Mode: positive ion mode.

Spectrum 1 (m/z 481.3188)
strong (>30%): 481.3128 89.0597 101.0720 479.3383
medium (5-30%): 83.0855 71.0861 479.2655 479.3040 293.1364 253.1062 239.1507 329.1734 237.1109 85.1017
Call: Small ions: 101.0720 C4H9N2O+, 89.0597 C4H9O2+, 85.1017 C6H13+, 83.0855 C6H11+, 71.0861 C5H11+. RT = 3031 s

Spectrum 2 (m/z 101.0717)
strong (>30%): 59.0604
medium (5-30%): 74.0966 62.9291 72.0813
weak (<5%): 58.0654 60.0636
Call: Ion C4H9N2O+, likely [M+H]+ of C4H8N2O; structure open. RT = 3033 s.
Peak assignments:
m/z 59.0604 C2H7N2+ (C2H2O lost)
m/z 58.0654 C3H8N+ (HNCO lost)

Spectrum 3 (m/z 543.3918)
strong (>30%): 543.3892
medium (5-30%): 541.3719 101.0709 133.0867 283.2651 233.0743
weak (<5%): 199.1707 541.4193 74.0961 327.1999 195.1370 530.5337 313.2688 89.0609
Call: Small ions: 133.0867 C6H13O3+, 101.0709 C4H9N2O+, 89.0609 C4H9O2+, 74.0961 C4H12N+. RT = 3036 s

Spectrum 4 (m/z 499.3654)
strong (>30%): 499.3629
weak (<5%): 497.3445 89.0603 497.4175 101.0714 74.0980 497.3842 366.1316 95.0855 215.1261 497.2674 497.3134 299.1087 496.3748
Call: Small ions: 101.0714 C4H9N2O+, 95.0855 C7H11+, 89.0603 C4H9O2+. RT = 3041 s

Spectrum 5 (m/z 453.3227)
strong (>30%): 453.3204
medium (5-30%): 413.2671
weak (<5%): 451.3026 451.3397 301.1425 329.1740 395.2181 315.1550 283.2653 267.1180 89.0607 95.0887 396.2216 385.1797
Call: Small ions: 89.0607 C4H9O2+. RT = 3046 s

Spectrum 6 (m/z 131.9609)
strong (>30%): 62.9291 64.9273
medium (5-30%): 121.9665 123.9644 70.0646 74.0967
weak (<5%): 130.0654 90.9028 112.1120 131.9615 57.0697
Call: Reads as inorganic or metal-containing ion. RT = 3048 s

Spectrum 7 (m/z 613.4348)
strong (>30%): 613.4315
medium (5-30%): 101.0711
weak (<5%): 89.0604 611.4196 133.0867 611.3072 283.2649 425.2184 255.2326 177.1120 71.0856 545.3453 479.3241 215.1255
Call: Small ions: 133.0867 C6H13O3+, 101.0711 C4H9N2O+, 89.0604 C4H9O2+, 71.0856 C5H11+. RT = 3057 s

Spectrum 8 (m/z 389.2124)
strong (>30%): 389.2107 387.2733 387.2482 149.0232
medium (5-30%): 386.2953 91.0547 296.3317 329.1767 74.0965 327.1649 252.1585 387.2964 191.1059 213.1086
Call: Small ions: 91.0547 C7H7+, 74.0965 C4H12N+. RT = 3059 s

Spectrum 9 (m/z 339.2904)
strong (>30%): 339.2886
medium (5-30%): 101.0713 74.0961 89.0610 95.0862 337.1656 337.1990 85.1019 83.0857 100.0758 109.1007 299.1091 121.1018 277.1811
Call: Small ions: 121.1018 C9H13+, 109.1007 C8H13+, 101.0713 C4H9N2O+, 95.0862 C7H11+, 85.1019 C6H13+, 83.0857 C6H11+, 74.0961 C4H12N+. RT = 3060 s

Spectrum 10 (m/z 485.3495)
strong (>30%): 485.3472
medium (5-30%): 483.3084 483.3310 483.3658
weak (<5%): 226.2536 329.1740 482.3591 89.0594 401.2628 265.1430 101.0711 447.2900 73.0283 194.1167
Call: Small ions: 101.0711 C4H9N2O+, 89.0594 C4H9O2+, 73.0283 C3H5O2+. RT = 3060 s

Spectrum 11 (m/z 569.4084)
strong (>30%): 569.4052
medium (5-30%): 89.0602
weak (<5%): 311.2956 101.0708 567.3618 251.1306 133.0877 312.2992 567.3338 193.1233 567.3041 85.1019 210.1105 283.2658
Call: Small ions: 101.0708 C4H9N2O+, 89.0602 C4H9O2+, 85.1019 C6H13+. RT = 3062 s

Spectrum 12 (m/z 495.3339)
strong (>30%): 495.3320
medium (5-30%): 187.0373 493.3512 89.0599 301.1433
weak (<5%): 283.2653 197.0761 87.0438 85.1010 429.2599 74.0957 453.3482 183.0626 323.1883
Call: Small ions: 89.0599 C4H9O2+, 87.0438 C4H7O2+, 85.1010 C6H13+, 74.0957 C4H12N+. RT = 3065 s

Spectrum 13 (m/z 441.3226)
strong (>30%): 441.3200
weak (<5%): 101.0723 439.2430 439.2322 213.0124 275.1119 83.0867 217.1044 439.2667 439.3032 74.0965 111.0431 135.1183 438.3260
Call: Small ions: 83.0867 C6H11+, 74.0965 C4H12N+. RT = 3066 s

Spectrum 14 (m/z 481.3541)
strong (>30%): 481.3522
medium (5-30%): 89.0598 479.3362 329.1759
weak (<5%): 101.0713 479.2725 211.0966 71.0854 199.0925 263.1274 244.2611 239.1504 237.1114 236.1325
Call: Small ions: 101.0713 C4H9N2O+, 89.0598 C4H9O2+, 71.0854 C5H11+. RT = 3070 s

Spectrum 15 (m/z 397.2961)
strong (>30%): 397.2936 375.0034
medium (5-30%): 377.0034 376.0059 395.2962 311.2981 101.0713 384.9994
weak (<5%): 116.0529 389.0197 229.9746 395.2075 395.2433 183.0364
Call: Losses from the precursor: C3H2O3 to 311.2981. Small ions: 101.0713 C4H9N2O+. RT = 3075 s

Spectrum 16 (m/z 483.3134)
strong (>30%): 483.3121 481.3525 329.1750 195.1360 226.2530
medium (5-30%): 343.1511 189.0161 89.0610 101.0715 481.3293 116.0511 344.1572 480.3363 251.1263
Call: Small ions: 101.0715 C4H9N2O+. RT = 3080 s

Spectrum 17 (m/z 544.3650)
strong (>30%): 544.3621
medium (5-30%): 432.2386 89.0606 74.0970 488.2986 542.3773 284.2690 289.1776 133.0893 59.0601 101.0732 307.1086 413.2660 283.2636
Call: Small ions: 89.0606 C4H9O2+, 74.0970 C4H12N+, 59.0601 C2H7N2+. RT = 3080 s

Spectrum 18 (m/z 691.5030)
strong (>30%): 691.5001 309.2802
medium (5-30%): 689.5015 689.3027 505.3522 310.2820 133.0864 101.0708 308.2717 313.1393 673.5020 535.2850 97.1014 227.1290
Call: Small ions: 101.0708 C4H9N2O+, 97.1014 C7H13+. RT = 3085 s

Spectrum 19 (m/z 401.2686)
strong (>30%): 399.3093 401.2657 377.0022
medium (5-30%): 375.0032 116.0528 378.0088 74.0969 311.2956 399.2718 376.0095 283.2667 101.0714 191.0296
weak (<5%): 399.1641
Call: Small ions: 101.0714 C4H9N2O+, 74.0969 C4H12N+. RT = 3089 s

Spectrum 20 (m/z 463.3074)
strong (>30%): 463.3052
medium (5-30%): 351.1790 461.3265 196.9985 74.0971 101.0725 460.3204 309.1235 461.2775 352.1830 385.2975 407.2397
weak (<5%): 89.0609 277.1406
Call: Small ions: 89.0609 C4H9O2+, 74.0971 C4H12N+. RT = 3095 s

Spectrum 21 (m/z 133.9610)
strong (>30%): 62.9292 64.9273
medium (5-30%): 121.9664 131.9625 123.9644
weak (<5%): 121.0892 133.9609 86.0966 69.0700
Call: Reads as inorganic or metal-containing ion. RT = 3097 s

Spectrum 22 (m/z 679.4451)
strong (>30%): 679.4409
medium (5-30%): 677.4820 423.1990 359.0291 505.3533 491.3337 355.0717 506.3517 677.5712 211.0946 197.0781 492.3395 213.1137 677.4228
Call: Unknown. RT = 3099 s

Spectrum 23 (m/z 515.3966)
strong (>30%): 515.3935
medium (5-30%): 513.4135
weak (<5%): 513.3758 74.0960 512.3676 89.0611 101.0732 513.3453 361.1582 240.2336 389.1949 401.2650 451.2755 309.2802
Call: Small ions: 74.0960 C4H12N+. RT = 3101 s

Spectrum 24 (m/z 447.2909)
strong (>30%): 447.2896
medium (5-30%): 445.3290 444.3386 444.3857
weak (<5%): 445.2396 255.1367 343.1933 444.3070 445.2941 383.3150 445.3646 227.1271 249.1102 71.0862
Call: Small ions: 71.0862 C5H11+. RT = 3103 s

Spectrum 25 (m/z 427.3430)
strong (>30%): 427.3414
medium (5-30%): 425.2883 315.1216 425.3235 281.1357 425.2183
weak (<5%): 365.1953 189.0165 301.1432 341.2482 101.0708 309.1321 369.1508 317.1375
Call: Small ions: 101.0708 C4H9N2O+. RT = 3108 s

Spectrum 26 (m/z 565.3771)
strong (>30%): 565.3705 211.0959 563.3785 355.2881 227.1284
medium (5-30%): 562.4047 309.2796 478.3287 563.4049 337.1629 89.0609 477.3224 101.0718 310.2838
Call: Small ions: 101.0718 C4H9N2O+, 89.0609 C4H9O2+. RT = 3112 s

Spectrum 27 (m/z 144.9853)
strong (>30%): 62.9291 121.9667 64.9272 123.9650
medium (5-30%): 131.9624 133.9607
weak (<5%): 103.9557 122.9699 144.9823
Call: Reads as inorganic or metal-containing ion. RT = 3112 s

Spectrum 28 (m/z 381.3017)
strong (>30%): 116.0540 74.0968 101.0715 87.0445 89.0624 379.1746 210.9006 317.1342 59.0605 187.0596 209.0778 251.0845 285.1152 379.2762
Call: Small ions: 101.0715 C4H9N2O+, 87.0445 C4H7O2+, 74.0968 C4H12N+, 59.0605 C2H7N2+. RT = 3117 s

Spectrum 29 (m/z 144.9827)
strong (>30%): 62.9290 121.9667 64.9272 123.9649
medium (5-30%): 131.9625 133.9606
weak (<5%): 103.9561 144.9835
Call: Reads as inorganic or metal-containing ion. RT = 3119 s

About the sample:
MS platform: maXis
Sample: run type: blank
Data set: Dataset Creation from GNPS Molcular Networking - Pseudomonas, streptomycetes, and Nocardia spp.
